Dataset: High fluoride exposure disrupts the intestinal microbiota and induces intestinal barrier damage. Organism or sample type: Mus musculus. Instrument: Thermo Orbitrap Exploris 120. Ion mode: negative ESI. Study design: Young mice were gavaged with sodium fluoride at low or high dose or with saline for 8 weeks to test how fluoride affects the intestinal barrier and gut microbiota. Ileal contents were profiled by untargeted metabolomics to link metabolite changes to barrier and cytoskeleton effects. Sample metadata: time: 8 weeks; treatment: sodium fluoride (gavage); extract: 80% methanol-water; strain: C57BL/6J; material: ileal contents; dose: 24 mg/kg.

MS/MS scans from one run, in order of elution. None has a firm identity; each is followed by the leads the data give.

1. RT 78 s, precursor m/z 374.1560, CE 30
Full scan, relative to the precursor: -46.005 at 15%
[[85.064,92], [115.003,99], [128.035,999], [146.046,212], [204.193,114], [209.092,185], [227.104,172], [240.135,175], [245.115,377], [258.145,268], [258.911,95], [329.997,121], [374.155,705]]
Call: Tentative composition C15H24N3O8-. (p = 0.79).
Peak formulas, by exact mass: 115.003 = C4H3O4-; 128.035 = C5H6NO3-; 146.046 = C5H8NO4-; 209.092 = C10H13N2O3-; 227.104 = C10H15N2O4-; 240.135 = C11H18N3O3-; 245.115 = C10H17N2O5-; 258.145 = C11H20N3O4-; 374.155 = C15H24N3O8- (precursor)

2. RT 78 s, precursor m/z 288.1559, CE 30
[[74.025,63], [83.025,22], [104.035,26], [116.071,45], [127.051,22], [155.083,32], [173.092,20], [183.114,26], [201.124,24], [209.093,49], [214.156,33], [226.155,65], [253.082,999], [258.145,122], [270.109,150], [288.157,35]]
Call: Tentative composition C12H22N3O5-. The call may need more than this one scan. Some main peaks are unassigned, so the spectrum may be mixed. The spectrum may be mixed.

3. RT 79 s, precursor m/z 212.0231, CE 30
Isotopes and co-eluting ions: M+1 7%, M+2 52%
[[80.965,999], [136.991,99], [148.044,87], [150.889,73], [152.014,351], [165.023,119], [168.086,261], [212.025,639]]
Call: Tentative formulas, best first: C5H10NO6S- (score 0.64, explains 66%). Top candidate: [M-H]- of C5H11NO6S. If C5H10NO6S-: peaks explained: 136.991 C3H5O4S-, 80.965 HO3S-.

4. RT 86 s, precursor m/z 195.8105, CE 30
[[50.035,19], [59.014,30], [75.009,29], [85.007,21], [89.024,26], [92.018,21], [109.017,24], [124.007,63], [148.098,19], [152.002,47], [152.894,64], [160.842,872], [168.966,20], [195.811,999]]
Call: Likely inorganic or metal-containing ion. (p = 0.80)

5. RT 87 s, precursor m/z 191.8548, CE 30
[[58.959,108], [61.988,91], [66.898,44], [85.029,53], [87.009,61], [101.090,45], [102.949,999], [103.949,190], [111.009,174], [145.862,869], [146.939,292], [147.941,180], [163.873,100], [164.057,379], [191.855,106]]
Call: Likely inorganic or metal-containing ion. (p = 0.80)

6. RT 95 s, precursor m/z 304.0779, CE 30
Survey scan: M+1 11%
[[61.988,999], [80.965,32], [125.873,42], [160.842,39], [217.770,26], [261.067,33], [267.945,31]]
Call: Tentative formulas, best first: C10H14N3O8- (score 0.62, explains 48%).

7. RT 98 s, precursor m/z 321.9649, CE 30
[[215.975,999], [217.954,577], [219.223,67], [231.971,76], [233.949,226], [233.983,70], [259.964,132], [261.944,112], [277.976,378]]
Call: Likely inorganic or metal-containing ion. (p = 0.80)

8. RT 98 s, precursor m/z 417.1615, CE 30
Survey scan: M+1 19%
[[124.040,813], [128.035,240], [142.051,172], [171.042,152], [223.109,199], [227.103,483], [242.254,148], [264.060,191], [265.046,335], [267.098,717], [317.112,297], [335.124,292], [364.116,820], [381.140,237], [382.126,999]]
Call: Neutral losses: 2 H2O to 381.140. Small ions: 128.035 C5H6NO3-, 124.040 C6H6NO2-.

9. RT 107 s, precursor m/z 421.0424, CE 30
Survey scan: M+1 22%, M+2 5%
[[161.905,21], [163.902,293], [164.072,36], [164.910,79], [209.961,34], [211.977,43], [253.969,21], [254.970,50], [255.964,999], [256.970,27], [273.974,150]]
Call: Likely inorganic or metal-containing ion. (p = 0.80)

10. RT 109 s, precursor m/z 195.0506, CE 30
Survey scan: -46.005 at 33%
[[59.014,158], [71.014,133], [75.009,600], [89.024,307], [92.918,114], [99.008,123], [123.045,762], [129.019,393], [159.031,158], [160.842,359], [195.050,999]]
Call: Ion formula C6H11O7-; adduct and structure open. (p = 1.00).
Peak formulas, by exact mass: 59.014 = C2H3O2-; 71.014 = C3H3O2-; 75.009 = C2H3O3-; 89.024 = C3H5O3-; 99.008 = C4H3O3- (loss of C2H8O4); 129.019 = C5H5O4- (loss of CH6O3); 195.050 = C6H11O7- (precursor)

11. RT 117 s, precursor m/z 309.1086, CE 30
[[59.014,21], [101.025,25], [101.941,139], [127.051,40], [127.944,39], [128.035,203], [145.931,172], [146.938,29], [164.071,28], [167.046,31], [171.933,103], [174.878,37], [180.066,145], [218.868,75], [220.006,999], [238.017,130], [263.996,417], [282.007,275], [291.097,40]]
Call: Ion formula C14H17N2O6-; adduct and structure open. Some main peaks are unassigned, so the spectrum may be mixed. The spectrum may be mixed.

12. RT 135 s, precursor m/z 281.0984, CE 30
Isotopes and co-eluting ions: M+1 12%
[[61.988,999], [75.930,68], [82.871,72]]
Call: Tentative composition C9H17N2O8-. (p = 0.78)

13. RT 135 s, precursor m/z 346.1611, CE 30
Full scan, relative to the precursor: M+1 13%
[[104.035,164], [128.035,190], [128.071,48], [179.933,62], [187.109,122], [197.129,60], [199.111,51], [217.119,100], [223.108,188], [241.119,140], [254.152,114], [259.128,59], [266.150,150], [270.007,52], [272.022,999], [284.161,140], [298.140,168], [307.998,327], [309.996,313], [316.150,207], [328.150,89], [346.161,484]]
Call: Ion C14H24N3O7-, likely [M-H]- of C14H25N3O7; structure open.

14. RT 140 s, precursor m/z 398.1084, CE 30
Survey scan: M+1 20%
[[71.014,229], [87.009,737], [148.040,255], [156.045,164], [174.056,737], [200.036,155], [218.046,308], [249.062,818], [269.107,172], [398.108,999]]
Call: Ion C17H20NO10-, likely [M-H]- of C17H21NO10; structure open. (p = 0.84).
Peak formulas, by exact mass: 71.014 = C3H3O2-; 87.009 = C3H3O3-; 148.040 = C8H6NO2-; 156.045 = C10H6NO-; 174.056 = C10H8NO2-; 200.036 = C11H6NO3-; 218.046 = C11H8NO4-; 249.062 = C9H13O8-; 398.108 = C17H20NO10- (precursor)

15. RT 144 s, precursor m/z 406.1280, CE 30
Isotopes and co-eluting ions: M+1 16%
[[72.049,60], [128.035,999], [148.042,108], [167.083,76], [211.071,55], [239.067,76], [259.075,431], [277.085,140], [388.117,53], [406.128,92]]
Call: [M-H]- of C15H25N3O8S; a weak lead is gamma-Glutamyl-gamma-glutamyl-methionine, CSCCC(NC(=O)CCC(NC(=O)CCC(N)C(=O)O)C(=O)O)C(=O)O or something close to it. (p = 0.52).
Possible structures for C15H25N3O8S [M-H]- (probability): gamma-Glutamyl-gamma-glutamyl-methionine, CSCCC(NC(=O)CCC(NC(=O)CCC(N)C(=O)O)C(=O)O)C(=O)O (18%); Met-Glu-Glu, CSCCC(N)C(=O)NC(CCC(=O)O)C(=O)NC(CCC(=O)O)C(=O)O (7%); Glu-Glu-Met, CSCCC(NC(=O)C(CCC(=O)O)NC(=O)C(N)CCC(=O)O)C(=O)O (3%); none of these (72%)
Peak formulas, by exact mass: 128.035 = C5H6NO3-; 148.042 = C5H10NO2S-; 167.083 = C8H11N2O2-; 211.071 = C9H11N2O4-; 239.067 = C10H11N2O5-; 259.075 = C10H15N2O4S-; 277.085 = C10H17N2O5S-; 388.117 = C15H22N3O7S- (loss of H2O); 406.128 = C15H24N3O8S- (precursor)

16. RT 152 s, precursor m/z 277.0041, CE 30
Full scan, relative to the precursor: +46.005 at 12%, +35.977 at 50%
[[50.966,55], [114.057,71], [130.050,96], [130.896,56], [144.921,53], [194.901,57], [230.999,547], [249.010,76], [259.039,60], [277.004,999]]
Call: Tentative formulas, best first: C9H10ClN2O4S- (score 0.20, explains 48%). Neutral losses: CO to 249.010, CH2O2 to 230.999.

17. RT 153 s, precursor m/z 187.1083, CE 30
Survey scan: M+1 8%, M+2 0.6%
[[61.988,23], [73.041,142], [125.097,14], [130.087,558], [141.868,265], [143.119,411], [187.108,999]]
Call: [M-H]- of C8H16N2O3; a weak lead is Gly-Leu, CC(C)CC(NC(=O)CN)C(=O)O or something close to it. Likely class: Carboxylic acids and derivatives. (p = 0.60).
Possible structures for C8H16N2O3 [M-H]- (probability): Gly-Leu, CC(C)CC(NC(=O)CN)C(=O)O (60%); Gly-Ile, CCC(C)C(NC(=O)CN)C(=O)O (9%); none of these (31%)
Peak formulas, by exact mass: 73.041 = C2H5N2O-; 130.087 = C6H12NO2- (loss of C2H3NO); 143.119 = C7H15N2O- (loss of CO2); 187.108 = C8H15N2O3- (precursor)

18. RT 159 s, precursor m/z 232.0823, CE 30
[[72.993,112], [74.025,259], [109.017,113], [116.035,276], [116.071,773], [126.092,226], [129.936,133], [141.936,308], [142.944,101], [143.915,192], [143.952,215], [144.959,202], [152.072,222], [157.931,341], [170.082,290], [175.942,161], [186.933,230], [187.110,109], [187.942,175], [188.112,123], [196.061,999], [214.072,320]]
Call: Tentative composition C9H14NO6-. (p = 0.61) The spectrum may be mixed.
Peak formulas, by exact mass: 72.993 = C2HO3-; 74.025 = C2H4NO2-; 109.017 = C5H3NO2-•; 116.035 = C4H6NO3-; 116.071 = C5H10NO2-; 126.092 = C7H12NO-; 152.072 = C8H10NO2- (loss of CH4O4); 170.082 = C8H12NO3- (loss of CH2O3); 196.061 = C9H10NO4- (loss of 2 H2O); 214.072 = C9H12NO5- (loss of H2O)

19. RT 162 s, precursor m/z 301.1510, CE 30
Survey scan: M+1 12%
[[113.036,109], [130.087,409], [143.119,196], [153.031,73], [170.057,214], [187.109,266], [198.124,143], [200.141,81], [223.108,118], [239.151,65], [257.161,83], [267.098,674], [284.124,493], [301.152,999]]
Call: Ion formula C12H21N4O5-; adduct and structure open. May be an in-source fragment. (p = 1.00).
Peak formulas, by exact mass: 113.036 = C4H5N2O2-; 130.087 = C6H12NO2-; 143.119 = C7H15N2O-; 153.031 = C6H5N2O3-; 170.057 = C6H8N3O3-; 187.109 = C8H15N2O3-; 198.124 = C9H16N3O2-; 223.108 = C11H15N2O3- (loss of CH6N2O2); 239.151 = C11H19N4O2- (loss of CH2O3); 257.161 = C11H21N4O3- (loss of CO2); 284.124 = C12H18N3O5- (loss of NH3); 301.152 = C12H21N4O5- (precursor)

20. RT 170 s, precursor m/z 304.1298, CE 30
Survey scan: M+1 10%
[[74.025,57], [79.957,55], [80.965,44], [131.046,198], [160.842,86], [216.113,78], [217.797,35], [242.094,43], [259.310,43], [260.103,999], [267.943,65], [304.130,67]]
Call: [M-H]- of C15H19N3O4; a weak lead is Thr-Trp, CC(O)C(N)C(=O)NC(Cc1c[nH]c2ccccc12)C(=O)O or something close to it. Likely class: Carboxylic acids and derivatives. (p = 0.62).
Possible structures for C15H19N3O4 [M-H]- (probability): Thr-Trp, CC(O)C(N)C(=O)NC(Cc1c[nH]c2ccccc12)C(=O)O (62%); none of these (38%)
Peak formulas, by exact mass: 74.025 = C2H4NO2-; 131.046 = C4H7N2O3-; 216.113 = C12H14N3O- (loss of C3H4O3); 242.094 = C13H12N3O2- (loss of C2H6O2); 260.103 = C13H14N3O3- (loss of C2H4O); 304.130 = C15H18N3O4- (precursor)

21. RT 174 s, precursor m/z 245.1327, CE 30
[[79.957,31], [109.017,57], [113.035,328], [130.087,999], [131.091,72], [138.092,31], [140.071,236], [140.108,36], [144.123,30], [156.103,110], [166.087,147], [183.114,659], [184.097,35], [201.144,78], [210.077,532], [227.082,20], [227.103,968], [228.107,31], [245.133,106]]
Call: Ion C10H18N3O4-, likely [M-H]- of C10H19N3O4; structure open. What was isolated is the M+1 isotope of that ion. (p = 0.71) The spectrum may be mixed.

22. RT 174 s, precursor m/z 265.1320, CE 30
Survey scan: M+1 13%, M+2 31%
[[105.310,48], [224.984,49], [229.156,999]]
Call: Ion C11H22ClN2O3-, likely [M+Cl]- of C11H22N2O3; structure open. Likely class: Carboxylic acids and derivatives. Another ion of the same compound would help confirm this. (p = 0.88).
Peak formulas, by exact mass: 229.156 = C11H21N2O3- (loss of HCl)
